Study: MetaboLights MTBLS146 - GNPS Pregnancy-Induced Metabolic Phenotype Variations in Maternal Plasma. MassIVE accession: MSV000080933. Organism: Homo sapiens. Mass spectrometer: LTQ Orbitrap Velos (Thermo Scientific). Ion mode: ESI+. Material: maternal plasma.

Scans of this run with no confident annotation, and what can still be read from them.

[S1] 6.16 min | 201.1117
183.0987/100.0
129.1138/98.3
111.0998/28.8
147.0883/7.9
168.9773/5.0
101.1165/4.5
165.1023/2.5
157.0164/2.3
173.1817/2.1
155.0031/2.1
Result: Best ion formula, uncertain: C10H17O4+. A better scan would help confirm this. Much of the strong signal is not assigned to this ion.

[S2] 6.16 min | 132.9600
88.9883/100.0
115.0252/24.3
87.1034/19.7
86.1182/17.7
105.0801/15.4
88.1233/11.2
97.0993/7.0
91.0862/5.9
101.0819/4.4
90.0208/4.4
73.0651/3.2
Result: Likely inorganic or metal-containing ion. A better scan would help confirm this. Confidence 0.78.

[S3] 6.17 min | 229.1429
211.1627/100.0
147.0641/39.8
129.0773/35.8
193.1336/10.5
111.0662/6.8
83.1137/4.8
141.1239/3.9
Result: Composition C12H21O4+; not identified further. A better scan would help confirm this. Much of the strong signal is not assigned to this ion.

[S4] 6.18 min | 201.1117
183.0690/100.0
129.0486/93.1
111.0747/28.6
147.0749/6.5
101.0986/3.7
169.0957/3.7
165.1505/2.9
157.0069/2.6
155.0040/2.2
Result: Best ion formula, uncertain: C10H17O4+. A better scan would help confirm this. Much of the strong signal is not assigned to this ion.

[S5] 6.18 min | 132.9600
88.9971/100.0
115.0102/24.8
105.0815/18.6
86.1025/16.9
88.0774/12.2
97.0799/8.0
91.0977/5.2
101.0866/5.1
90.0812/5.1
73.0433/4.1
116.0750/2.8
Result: Likely inorganic or metal-containing ion. A better scan would help confirm this. Confidence 0.78.

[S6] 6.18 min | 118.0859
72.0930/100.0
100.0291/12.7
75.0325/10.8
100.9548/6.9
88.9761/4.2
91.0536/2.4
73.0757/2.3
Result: Composition C5H12NO2+; not identified further.

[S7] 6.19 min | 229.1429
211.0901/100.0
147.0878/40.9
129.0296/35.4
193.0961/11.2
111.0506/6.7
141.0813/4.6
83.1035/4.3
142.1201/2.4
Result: Best ion formula, uncertain: C12H21O4+. A better scan would help confirm this. Much of the strong signal is not assigned to this ion.

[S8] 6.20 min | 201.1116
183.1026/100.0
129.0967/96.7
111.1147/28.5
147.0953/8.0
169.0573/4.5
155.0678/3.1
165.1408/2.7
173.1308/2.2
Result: Best ion formula, uncertain: C10H17O4+. A better scan would help confirm this. Much of the strong signal is not assigned to this ion.

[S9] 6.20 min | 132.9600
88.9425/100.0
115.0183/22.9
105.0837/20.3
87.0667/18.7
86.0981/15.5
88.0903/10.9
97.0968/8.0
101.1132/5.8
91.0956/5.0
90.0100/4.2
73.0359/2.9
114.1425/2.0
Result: Likely inorganic or metal-containing ion. A better scan would help confirm this. Confidence 0.58.

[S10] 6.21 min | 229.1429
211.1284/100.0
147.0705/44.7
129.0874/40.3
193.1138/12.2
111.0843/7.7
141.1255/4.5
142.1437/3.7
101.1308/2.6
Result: Best ion formula, uncertain: C12H21O4+. A better scan would help confirm this. Much of the strong signal is not assigned to this ion.

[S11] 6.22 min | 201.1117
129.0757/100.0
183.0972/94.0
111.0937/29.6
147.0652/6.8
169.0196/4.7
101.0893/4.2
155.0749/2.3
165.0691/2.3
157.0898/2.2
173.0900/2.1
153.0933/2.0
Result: Best ion formula, uncertain: C10H17O4+. A better scan would help confirm this. Much of the strong signal is not assigned to this ion.

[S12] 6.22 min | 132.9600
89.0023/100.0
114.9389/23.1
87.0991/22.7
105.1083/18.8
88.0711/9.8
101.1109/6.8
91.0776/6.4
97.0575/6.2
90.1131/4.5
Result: Likely inorganic or metal-containing ion. A better scan would help confirm this. Confidence 0.78.

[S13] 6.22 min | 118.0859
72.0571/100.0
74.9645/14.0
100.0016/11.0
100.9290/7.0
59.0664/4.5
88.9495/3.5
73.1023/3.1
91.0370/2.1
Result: Best ion formula, uncertain: C5H12NO2+. A better scan would help confirm this. Confidence 0.81.

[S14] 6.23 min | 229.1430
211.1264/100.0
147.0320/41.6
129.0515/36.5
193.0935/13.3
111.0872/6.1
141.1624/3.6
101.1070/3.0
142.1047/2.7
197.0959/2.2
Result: Best ion formula, uncertain: C12H21O4+. A better scan would help confirm this. Much of the strong signal is not assigned to this ion.

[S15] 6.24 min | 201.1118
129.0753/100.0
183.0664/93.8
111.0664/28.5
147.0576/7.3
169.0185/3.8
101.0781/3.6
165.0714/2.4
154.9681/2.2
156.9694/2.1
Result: Best ion formula, uncertain: C10H17O4+. A better scan would help confirm this. Much of the strong signal is not assigned to this ion.

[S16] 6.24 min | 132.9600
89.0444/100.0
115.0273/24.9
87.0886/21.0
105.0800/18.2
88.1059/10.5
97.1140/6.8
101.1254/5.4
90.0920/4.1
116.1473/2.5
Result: Likely inorganic or metal-containing ion. A better scan would help confirm this. Confidence 0.78.

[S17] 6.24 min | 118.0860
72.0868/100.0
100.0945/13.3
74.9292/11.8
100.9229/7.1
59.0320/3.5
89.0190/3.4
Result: Best ion formula, uncertain: C5H12NO2+. Much of the strong signal is not assigned to this ion.

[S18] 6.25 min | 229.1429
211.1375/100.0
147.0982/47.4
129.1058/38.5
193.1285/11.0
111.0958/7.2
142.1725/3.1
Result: Best ion formula, uncertain: C12H21O4+. A better scan would help confirm this. Much of the strong signal is not assigned to this ion.

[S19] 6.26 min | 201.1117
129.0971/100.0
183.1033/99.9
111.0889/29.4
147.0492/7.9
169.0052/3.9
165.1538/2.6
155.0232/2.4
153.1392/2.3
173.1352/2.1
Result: Best ion formula, uncertain: C10H17O4+. A better scan would help confirm this. Much of the strong signal is not assigned to this ion.

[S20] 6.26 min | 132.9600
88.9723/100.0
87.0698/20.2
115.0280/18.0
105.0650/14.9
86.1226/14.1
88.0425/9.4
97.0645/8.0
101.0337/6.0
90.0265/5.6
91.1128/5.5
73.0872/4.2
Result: Likely inorganic or metal-containing ion. A better scan would help confirm this. Confidence 0.78.

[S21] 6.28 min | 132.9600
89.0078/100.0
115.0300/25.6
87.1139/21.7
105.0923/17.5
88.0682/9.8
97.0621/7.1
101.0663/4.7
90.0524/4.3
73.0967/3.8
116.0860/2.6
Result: Likely inorganic or metal-containing ion. A better scan would help confirm this. Confidence 0.78.

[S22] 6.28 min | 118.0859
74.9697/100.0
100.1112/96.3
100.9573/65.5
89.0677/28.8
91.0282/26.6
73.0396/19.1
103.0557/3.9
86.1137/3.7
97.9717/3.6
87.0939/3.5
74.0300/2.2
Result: Best ion formula, uncertain: C5H12NO2+. A better scan would help confirm this. Much of the strong signal is not assigned to this ion.

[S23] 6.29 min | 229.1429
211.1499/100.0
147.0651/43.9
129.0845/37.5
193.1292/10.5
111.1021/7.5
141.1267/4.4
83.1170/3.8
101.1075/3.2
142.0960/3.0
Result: Composition C12H21O4+; not identified further. A better scan would help confirm this. Much of the strong signal is not assigned to this ion.

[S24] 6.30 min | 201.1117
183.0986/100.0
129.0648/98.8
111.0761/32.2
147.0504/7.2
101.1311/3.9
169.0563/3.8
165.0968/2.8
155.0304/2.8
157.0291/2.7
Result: Best ion formula, uncertain: C10H17O4+. A better scan would help confirm this. Much of the strong signal is not assigned to this ion.

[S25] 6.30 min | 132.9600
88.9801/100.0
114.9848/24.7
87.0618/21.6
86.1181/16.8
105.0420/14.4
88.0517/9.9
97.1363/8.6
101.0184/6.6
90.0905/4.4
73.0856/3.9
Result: Likely inorganic or metal-containing ion. A better scan would help confirm this. Confidence 0.78.

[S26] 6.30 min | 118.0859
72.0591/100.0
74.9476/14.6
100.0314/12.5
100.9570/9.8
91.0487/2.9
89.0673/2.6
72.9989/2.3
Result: Best ion formula, uncertain: C5H12NO2+. A better scan would help confirm this. Much of the strong signal is not assigned to this ion.

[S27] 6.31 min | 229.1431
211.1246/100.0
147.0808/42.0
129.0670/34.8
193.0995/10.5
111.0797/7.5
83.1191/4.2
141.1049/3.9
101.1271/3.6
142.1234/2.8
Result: Best ion formula, uncertain: C12H21O4+. A better scan would help confirm this. Much of the strong signal is not assigned to this ion.

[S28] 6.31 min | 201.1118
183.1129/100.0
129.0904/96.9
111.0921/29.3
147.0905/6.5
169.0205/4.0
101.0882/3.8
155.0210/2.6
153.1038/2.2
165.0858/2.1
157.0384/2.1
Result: Best ion formula, uncertain: C10H17O4+. A better scan would help confirm this. Much of the strong signal is not assigned to this ion.

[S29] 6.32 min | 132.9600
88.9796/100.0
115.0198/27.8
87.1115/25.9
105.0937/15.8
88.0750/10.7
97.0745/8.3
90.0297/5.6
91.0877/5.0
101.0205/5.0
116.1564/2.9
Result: Likely inorganic or metal-containing ion. A better scan would help confirm this. Confidence 0.78.
